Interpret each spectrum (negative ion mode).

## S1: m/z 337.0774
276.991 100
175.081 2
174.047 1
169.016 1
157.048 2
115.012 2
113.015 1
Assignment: Tentative composition C12H17O11-. This scan alone may not settle the call. Some main peaks are unassigned, so the spectrum may be mixed. Eluted at 14.0 min. Energy setting: 35.

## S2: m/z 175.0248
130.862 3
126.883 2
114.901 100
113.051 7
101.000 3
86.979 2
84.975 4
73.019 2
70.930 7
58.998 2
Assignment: Tentative composition C6H7O6-. This scan alone may not settle the call. Some main peaks are unassigned, so the spectrum may be mixed. Eluted at 14.0 min. Energy setting: 35.

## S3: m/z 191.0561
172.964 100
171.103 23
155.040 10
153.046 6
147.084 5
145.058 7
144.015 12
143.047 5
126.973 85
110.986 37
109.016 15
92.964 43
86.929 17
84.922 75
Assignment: Tentative composition C7H11O6-. This scan alone may not settle the call. Some main peaks are unassigned, so the spectrum may be mixed. Eluted at 14.3 min. Energy setting: 35.

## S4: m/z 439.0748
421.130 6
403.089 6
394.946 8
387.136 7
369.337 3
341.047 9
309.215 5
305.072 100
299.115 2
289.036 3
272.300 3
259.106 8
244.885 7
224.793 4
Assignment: Ranked ion formulas (unconfirmed): C17H19N4O6S2- 0.17. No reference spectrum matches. Eluted at 14.8 min. Energy setting: 35.

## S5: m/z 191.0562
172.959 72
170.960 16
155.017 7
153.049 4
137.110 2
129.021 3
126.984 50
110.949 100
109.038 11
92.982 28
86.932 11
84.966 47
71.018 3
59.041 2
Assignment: Tentative composition C7H11O6-. This scan alone may not settle the call. Some main peaks are unassigned, so the spectrum may be mixed. The spectrum may be mixed. Eluted at 14.9 min. Energy setting: 35.

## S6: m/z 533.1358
514.774 1
501.243 2
435.231 3
429.373 1
428.658 1
399.061 2
191.020 100 C6H7O7-
Assignment: Tentative composition C18H29O18-. This scan alone may not settle the call. Estimated probability 0.74. The spectrum may be mixed. Eluted at 15.0 min. Energy setting: 35.

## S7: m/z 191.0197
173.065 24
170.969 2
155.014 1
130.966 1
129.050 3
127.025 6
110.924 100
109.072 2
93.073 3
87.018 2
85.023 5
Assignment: Tentative composition C6H7O7-. This scan alone may not settle the call. Some main peaks are unassigned, so the spectrum may be mixed. The spectrum may be mixed. Eluted at 15.2 min. Energy setting: 35.

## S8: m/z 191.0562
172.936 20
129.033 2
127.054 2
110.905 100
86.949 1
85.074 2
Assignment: Tentative composition C7H11O6-. Some main peaks are unassigned, so the spectrum may be mixed. The spectrum may be mixed. Eluted at 15.4 min. Energy setting: 35.

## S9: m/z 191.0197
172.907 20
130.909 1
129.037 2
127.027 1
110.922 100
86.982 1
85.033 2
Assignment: Tentative composition C6H7O7-. This scan alone may not settle the call. Some main peaks are unassigned, so the spectrum may be mixed. The spectrum may be mixed. Eluted at 15.6 min. Energy setting: 35.

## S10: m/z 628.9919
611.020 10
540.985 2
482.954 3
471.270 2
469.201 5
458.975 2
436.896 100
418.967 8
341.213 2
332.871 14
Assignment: Reads as inorganic or metal-containing ion. Estimated probability 0.65. Eluted at 15.6 min. Energy setting: 35.

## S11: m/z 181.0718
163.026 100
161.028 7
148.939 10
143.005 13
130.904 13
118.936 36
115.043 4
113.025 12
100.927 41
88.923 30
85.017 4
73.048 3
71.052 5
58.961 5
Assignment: Tentative composition C6H13O6-. Some main peaks are unassigned, so the spectrum may be mixed. Eluted at 15.9 min. Energy setting: 35.

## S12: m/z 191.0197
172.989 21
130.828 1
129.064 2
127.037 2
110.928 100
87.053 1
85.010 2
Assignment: Tentative composition C6H7O7-. This scan alone may not settle the call. Some main peaks are unassigned, so the spectrum may be mixed. The spectrum may be mixed. Eluted at 15.9 min. Energy setting: 35.

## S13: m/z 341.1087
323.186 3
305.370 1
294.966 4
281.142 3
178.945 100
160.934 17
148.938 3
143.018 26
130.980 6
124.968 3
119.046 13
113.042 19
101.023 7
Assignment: Tentative composition C12H21O11-. This scan alone may not settle the call. Some main peaks are unassigned, so the spectrum may be mixed. Eluted at 16.0 min. Energy setting: 35.

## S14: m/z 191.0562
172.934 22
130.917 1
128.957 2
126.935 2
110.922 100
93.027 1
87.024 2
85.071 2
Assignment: Tentative composition C7H11O6-. This scan alone may not settle the call. Some main peaks are unassigned, so the spectrum may be mixed. The spectrum may be mixed. Eluted at 16.0 min. Energy setting: 35.

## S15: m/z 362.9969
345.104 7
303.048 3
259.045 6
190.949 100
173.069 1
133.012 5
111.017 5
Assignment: Reads as inorganic or metal-containing ion. This scan alone may not settle the call. Estimated probability 0.78. Eluted at 16.2 min. Energy setting: 35.

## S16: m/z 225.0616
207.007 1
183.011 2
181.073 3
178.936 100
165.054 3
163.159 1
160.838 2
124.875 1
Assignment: Tentative composition C7H13O8-. This scan alone may not settle the call. Some main peaks are unassigned, so the spectrum may be mixed. The spectrum may be mixed. Eluted at 16.2 min. Energy setting: 35.

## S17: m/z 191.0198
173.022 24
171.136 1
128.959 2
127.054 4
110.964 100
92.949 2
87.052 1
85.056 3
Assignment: Tentative composition C6H7O7-. Some main peaks are unassigned, so the spectrum may be mixed. The spectrum may be mixed. Eluted at 16.4 min. Energy setting: 35.

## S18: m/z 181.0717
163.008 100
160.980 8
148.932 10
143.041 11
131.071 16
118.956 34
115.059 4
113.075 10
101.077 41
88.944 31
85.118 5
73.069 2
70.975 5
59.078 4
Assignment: Tentative composition C6H13O6-. Some main peaks are unassigned, so the spectrum may be mixed. The spectrum may be mixed. Eluted at 16.4 min. Energy setting: 35.

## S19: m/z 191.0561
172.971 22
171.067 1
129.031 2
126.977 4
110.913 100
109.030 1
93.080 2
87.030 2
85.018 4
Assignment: Tentative composition C7H11O6-. Some main peaks are unassigned, so the spectrum may be mixed. The spectrum may be mixed. Eluted at 16.4 min. Energy setting: 35.

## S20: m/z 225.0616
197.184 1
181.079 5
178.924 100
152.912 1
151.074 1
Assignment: Tentative composition C7H13O8-. This scan alone may not settle the call. Some main peaks are unassigned, so the spectrum may be mixed. Eluted at 16.6 min. Energy setting: 35.

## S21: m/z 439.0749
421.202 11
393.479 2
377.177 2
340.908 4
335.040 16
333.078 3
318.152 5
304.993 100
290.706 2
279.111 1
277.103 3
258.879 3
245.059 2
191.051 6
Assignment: Ranked ion formulas (unconfirmed): C17H19N4O6S2- 0.10. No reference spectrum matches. Eluted at 16.6 min. Energy setting: 35.

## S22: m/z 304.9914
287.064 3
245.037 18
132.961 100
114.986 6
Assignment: Reads as inorganic or metal-containing ion. This scan alone may not settle the call. Estimated probability 0.78. Eluted at 16.8 min. Energy setting: 35.

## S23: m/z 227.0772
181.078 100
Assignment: Tentative composition C7H15O8-. Another ion of the same compound would help confirm this. Some main peaks are unassigned, so the spectrum may be mixed. Eluted at 16.8 min. Energy setting: 35.

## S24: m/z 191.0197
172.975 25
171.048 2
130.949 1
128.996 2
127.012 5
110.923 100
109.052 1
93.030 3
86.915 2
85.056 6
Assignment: Tentative composition C6H7O7-. Some main peaks are unassigned, so the spectrum may be mixed. The spectrum may be mixed. Eluted at 16.9 min. Energy setting: 35.

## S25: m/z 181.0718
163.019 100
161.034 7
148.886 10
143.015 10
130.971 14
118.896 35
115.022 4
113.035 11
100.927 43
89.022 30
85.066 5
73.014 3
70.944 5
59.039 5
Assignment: Tentative composition C6H13O6-. Some main peaks are unassigned, so the spectrum may be mixed. The spectrum may be mixed. Eluted at 16.9 min. Energy setting: 35.

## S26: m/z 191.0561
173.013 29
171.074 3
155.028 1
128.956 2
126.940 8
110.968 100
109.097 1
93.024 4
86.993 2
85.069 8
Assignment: Tentative composition C7H11O6-. Some main peaks are unassigned, so the spectrum may be mixed. The spectrum may be mixed. Eluted at 17.0 min. Energy setting: 35.

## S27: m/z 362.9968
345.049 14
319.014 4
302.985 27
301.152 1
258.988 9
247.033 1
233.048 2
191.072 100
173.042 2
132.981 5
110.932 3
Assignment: Reads as inorganic or metal-containing ion. This scan alone may not settle the call. Estimated probability 0.78. Eluted at 17.0 min. Energy setting: 35.

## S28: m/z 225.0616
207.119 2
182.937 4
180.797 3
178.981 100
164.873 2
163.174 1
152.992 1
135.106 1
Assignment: Tentative composition C7H13O8-. Some main peaks are unassigned, so the spectrum may be mixed. Eluted at 17.1 min. Energy setting: 35.

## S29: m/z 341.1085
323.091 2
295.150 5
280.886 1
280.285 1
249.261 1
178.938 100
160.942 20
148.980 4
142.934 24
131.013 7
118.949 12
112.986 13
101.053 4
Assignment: Tentative composition C12H21O11-. This scan alone may not settle the call. Some main peaks are unassigned, so the spectrum may be mixed. Eluted at 17.3 min. Energy setting: 35.

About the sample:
Listed for the study as a whole: Petroselinum crispum, blank sample
MS platform: LTQ-FT (Thermo Fisher Scientific)
This injection: cultivar: Paramount; organism: Petroselinum crispum; treatment: greenhouse grown, 15N labeled; tissue: shoot
Study: LC-MS analysis of parsley
Repository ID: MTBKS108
